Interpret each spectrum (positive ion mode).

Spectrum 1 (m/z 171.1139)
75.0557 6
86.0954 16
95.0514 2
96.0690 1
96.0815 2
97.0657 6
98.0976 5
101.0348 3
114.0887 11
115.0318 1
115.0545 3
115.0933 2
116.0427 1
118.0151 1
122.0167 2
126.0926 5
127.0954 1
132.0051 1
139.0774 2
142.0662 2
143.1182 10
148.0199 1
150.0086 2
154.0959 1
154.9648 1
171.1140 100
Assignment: Likely formula C8H14N2O2 ([M+H]+, ion C8H15N2O2+). A better scan would help confirm this. RT = 0.9 min.
Possible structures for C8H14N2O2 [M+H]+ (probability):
  CCC(C)C1NC(=O)CNC1=O, p=18%
  3-(2-methylpropyl)piperazine-2,5-dione, CC(C)CC1NC(=O)CNC1=O, p=8%
  3,3-diethylpiperazine-2,5-dione, CCC1(CC)NC(=O)CNC1=O, p=5%
  other, p=69%
Peak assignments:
  75.0557: C2H7N2O+ loss of C6H8O
  86.0954: C5H12N+ loss of C3H3NO2
  96.0815: C6H10N+ loss of C2H5NO2
  97.0657: C6H9O+ loss of C2H6N2O
  98.0976: C6H12N+ loss of C2H3NO2
  101.0348: C3H5N2O2+ loss of C5H10
  126.0926: C7H12NO+ loss of CH3NO
  143.1182: C7H15N2O+ loss of CO
  171.1140: C8H15N2O2+ precursor

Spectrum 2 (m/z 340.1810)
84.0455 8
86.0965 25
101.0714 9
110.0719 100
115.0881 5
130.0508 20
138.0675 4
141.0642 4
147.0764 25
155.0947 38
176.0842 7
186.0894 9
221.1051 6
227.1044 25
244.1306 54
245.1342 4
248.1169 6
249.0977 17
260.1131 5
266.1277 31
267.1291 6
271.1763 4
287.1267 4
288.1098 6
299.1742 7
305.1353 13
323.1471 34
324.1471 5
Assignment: By mass alone: 101.0714 C4H9N2O+, 86.0965 C5H12N+, 84.0455 C4H6NO+. Often a marker: 86.0965 (leucine or isoleucine immonium); isomers are possible. Formula: undetermined. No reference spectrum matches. RT = 1.0 min

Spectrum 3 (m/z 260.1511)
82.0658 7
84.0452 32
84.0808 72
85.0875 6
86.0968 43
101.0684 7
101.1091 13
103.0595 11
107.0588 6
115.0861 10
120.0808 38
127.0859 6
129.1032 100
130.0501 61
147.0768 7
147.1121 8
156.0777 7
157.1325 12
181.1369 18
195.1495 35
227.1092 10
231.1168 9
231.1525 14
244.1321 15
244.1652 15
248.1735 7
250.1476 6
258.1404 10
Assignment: Tentative composition C13H18N5O+. This spectrum alone may not be enough to confirm it. RT = 1.0 min.
Possible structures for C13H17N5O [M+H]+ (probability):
  1,N6-Hydroxy-epoxyoctenal-adenine, CCCCCC(O)c1cnc2c3[nH]cnc3ncn12, p=50%
  other, p=50%
Peak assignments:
  82.0658: C5H8N+
  84.0452: C4H6NO+
  84.0808: C5H10N+
  86.0968: C5H12N+
  107.0588: C6H7N2+
  115.0861: C5H11N2O+
  120.0808: C8H10N+
  127.0859: C6H11N2O+
  129.1032: C6H13N2O+

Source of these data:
Species named by the depositors: Escherichia coli
Acquired on: maXis 4G
Medium: tryptic soy broth
Material: culture supernatant
Extract: solid-phase extraction, methanol eluate
Title: AMG Bloom Attack
